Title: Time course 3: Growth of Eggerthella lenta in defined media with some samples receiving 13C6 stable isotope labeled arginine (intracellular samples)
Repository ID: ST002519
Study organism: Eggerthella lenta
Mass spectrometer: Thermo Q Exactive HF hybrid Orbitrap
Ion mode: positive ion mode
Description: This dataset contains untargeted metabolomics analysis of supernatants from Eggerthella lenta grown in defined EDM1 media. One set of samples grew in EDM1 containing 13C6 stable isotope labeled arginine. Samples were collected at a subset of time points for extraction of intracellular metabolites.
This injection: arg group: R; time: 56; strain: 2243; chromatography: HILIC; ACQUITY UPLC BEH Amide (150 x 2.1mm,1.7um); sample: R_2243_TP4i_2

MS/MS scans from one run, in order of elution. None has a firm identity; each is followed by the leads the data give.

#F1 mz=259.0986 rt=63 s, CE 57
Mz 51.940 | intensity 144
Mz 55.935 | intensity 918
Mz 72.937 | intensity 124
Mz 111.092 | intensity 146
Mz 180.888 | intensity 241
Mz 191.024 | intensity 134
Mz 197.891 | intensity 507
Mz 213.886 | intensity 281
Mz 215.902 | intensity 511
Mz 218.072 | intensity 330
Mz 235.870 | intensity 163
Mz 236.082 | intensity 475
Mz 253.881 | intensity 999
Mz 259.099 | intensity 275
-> No formula scored well. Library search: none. The spectrum may be mixed.

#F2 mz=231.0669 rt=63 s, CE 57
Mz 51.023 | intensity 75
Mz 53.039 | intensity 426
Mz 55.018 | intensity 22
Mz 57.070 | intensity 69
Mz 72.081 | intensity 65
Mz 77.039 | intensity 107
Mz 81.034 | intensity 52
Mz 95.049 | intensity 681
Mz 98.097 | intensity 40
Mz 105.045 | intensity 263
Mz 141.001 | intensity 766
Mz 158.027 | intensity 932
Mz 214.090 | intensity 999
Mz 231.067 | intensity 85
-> Fragments with one fitting formula: 105.045 C6H5N2+, 95.049 C6H7O+, 81.034 C5H5O+, 77.039 C6H5+, 57.070 C4H9+, 53.039 C4H5+, 51.023 C4H3+. No formula scored well. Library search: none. The spectrum may be mixed.

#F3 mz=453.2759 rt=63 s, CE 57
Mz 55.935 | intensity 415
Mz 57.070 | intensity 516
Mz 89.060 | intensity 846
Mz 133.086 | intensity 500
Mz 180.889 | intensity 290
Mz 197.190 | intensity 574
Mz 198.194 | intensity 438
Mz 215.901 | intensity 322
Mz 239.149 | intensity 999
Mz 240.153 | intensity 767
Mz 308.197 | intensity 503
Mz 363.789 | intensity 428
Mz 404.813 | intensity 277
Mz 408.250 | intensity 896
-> Fragments with one fitting formula: 133.086 C6H13O3+, 89.060 C4H9O2+, 57.070 C4H9+. No formula scored well. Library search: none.

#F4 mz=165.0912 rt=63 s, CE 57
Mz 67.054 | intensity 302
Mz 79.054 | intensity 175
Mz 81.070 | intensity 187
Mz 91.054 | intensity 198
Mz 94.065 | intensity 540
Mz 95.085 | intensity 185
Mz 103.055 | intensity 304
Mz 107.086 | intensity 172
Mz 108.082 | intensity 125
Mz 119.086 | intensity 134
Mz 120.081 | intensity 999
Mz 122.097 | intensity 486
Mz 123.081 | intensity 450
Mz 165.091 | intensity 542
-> Neutral losses: C2H2O to 123.081. Fragments with one fitting formula: 123.081 C8H11O+, 120.081 C8H10N+, 119.086 C9H11+, 107.086 C8H11+, 103.055 C8H7+, 95.085 C7H11+, 94.065 C6H8N+, 91.054 C7H7+, 81.070 C6H9+, 79.054 C6H7+, 67.054 C5H7+. No formula scored well. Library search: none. The spectrum may be mixed.

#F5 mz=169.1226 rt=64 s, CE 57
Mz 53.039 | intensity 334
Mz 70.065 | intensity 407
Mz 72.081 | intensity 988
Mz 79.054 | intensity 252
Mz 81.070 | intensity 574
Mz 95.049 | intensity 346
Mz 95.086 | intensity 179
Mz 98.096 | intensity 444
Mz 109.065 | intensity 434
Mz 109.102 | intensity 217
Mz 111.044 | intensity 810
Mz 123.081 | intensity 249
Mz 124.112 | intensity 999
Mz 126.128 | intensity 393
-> Fragments with one fitting formula: 124.112 C8H14N+, 123.081 C8H11O+, 111.044 C6H7O2+, 109.102 C8H13+, 109.065 C7H9O+, 98.096 C6H12N+, 95.086 C7H11+, 95.049 C6H7O+, 81.070 C6H9+, 79.054 C6H7+, 53.039 C4H5+. No formula scored well. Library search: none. The spectrum may be mixed.

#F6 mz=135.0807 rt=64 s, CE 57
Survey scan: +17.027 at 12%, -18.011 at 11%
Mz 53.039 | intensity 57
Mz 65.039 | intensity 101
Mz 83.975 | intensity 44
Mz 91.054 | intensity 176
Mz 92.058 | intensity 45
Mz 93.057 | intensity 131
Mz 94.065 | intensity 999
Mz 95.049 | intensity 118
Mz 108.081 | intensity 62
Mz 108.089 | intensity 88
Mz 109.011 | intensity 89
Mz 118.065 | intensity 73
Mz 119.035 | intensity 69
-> Ion C9H11O+, likely [M+H]+ of C9H10O; structure open. Much of the strong signal is not assigned to this ion.

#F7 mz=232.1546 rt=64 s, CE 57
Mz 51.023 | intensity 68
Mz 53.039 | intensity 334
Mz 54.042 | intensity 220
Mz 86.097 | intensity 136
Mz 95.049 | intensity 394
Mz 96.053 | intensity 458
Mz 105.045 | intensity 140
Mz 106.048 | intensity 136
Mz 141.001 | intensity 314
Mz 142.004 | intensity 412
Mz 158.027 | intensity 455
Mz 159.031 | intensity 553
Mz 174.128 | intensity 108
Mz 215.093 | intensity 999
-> Tentative composition C11H22NO4+. A better scan would help confirm this. Much of the strong signal is not assigned to this ion.

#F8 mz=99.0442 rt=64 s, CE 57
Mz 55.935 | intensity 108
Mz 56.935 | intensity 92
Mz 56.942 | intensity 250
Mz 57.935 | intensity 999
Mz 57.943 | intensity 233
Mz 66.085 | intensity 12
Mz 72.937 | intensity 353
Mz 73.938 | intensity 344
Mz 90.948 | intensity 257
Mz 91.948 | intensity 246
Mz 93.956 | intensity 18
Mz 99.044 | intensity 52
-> Likely inorganic or metal-containing ion. The spectrum may be mixed.

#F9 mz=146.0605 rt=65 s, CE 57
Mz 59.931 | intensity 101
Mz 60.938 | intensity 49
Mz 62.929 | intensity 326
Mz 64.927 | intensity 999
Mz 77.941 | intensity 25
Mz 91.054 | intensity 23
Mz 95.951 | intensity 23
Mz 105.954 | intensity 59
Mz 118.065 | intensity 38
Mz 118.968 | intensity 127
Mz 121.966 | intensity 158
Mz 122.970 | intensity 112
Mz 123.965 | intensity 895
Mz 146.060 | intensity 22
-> Likely inorganic or metal-containing ion. The spectrum may be mixed.

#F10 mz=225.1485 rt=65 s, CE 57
Mz 55.054 | intensity 406 | id C4H7+
Mz 67.054 | intensity 481 | id C5H7+
Mz 69.070 | intensity 317 | id C5H9+
Mz 79.054 | intensity 452 | id C6H7+
Mz 81.070 | intensity 442 | id C6H9+
Mz 95.085 | intensity 522 | id C7H11+
Mz 113.060 | intensity 376 | id C6H9O2+
Mz 123.080 | intensity 315 | id C8H11O+
Mz 133.959 | intensity 359
Mz 156.976 | intensity 354
Mz 161.133 | intensity 295 | id C12H17+ (CH2O2 + H2O lost)
Mz 165.091 | intensity 429 | id C10H13O2+ (C3H8O lost)
Mz 201.973 | intensity 999
Mz 225.150 | intensity 649 | id C13H21O3+ precursor
-> Tentative composition C13H21O3+. The spectrum may be mixed.

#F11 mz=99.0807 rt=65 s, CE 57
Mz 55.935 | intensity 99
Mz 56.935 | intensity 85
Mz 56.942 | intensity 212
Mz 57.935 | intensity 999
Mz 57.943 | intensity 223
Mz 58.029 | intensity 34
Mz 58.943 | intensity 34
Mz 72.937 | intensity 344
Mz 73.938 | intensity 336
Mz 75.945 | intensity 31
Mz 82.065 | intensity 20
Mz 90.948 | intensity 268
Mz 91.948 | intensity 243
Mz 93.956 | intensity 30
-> Likely inorganic or metal-containing ion. The spectrum may be mixed.

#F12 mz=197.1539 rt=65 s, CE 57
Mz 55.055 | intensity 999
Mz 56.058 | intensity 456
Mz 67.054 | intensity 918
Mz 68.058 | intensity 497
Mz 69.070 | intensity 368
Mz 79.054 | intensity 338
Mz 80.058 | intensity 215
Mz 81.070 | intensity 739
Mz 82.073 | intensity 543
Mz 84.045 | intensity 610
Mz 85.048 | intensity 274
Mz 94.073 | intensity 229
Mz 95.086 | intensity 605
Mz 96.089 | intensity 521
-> Fragments with one fitting formula: 95.086 C7H11+, 81.070 C6H9+, 79.054 C6H7+, 69.070 C5H9+, 67.054 C5H7+, 55.055 C4H7+. No formula scored well. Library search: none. The spectrum may be mixed.

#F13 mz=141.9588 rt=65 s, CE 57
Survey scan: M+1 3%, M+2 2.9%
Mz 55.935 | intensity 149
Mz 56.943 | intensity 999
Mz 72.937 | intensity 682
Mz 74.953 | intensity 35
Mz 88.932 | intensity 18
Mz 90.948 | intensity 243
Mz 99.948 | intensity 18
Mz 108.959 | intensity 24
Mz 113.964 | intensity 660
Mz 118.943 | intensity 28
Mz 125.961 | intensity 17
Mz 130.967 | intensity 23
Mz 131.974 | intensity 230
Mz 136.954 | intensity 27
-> Likely inorganic or metal-containing ion.

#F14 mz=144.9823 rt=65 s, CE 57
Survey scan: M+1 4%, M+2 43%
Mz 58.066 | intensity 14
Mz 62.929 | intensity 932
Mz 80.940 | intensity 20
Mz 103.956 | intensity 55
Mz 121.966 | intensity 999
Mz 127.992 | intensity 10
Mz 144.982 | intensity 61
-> Likely inorganic or metal-containing ion.

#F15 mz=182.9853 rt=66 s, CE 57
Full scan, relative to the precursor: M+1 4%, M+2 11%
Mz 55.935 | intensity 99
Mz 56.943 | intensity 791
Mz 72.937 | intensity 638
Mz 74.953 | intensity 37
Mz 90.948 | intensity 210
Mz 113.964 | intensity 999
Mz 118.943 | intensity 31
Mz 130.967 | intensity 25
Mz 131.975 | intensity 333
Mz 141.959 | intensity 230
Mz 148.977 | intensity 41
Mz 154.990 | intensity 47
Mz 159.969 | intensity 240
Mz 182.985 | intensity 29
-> Likely inorganic or metal-containing ion.
